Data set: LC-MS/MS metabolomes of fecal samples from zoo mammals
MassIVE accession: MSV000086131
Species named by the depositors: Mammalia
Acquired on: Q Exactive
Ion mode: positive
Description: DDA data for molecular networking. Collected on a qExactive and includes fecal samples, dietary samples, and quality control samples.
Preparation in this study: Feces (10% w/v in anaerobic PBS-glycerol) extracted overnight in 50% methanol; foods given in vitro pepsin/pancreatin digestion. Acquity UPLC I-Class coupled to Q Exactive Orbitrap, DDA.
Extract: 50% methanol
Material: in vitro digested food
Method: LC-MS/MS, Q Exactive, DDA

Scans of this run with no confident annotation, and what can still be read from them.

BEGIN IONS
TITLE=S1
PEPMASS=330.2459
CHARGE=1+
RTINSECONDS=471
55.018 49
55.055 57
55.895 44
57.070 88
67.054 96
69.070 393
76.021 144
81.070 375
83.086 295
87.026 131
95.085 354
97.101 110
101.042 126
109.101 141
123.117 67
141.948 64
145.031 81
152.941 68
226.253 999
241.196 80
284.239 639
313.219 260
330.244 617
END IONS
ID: Precursor loses NH3 to 313.219. By mass alone: 123.117 C9H15+, 109.101 C8H13+, 97.101 C7H13+, 95.085 C7H11+, 83.086 C6H11+, 81.070 C6H9+, 69.070 C5H9+, 67.054 C5H7+, 57.070 C4H9+, 55.055 C4H7+.

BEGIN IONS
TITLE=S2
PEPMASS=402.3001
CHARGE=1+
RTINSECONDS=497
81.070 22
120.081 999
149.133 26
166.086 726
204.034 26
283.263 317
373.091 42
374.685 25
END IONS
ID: Probably FA 16:1 amide of phenylalanine, C25H39NO3, as [M+H]+. Estimated probability 0.70.
Fragment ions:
- 120.081 = C8H10N+
- 166.086 = C9H12NO2+
- 283.263 = C18H35O2+

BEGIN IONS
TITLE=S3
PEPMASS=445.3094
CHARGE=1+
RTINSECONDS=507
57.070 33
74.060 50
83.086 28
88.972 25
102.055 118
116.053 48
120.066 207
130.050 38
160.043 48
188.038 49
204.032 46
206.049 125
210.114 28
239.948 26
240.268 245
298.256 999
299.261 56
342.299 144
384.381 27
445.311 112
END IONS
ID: C23H45N2O4S+; most likely C23H44N2O4S as [M+H]+. No structure assigned. Class: Carboxylic acids and derivatives. Estimated probability 0.86.
Fragment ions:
- 74.060 = C3H8NO+
- 102.055 = C4H8NO2+
- 116.053 = C5H10NS+
- 120.066 = C4H10NO3+
- 160.043 = C6H10NO2S+
- 188.038 = C7H10NO3S+
- 204.032 = C7H10NO4S+
- 206.049 = C7H12NO4S+
- 240.268 = C16H34N+
- 298.256 = C18H36NS+
- 342.299 = C20H40NO3+
- 445.311 = precursor
Ranked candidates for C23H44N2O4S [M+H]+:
- CCCCCCCCCCCCCCCC1NC(C(=O)NC(C(=O)O)C(C)O)CS1 (in silico) (17%)
- something else (83%)

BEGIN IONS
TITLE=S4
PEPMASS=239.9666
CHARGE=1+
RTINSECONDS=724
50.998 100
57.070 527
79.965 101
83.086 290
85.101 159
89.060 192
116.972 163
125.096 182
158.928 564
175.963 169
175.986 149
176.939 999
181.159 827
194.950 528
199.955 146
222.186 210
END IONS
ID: No confident match or formula.

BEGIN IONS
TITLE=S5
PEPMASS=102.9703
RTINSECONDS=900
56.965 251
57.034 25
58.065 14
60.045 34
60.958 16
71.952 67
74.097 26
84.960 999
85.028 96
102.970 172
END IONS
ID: Precursor loses H2O to 84.960, CH2O2 to 56.965.

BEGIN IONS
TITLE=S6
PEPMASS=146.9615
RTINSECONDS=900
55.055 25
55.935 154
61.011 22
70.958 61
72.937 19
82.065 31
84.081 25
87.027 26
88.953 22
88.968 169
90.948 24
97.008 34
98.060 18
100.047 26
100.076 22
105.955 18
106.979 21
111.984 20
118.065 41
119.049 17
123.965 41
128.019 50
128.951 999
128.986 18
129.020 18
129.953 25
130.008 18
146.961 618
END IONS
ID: Reads as inorganic or metal-containing ion. Estimated probability 0.80.
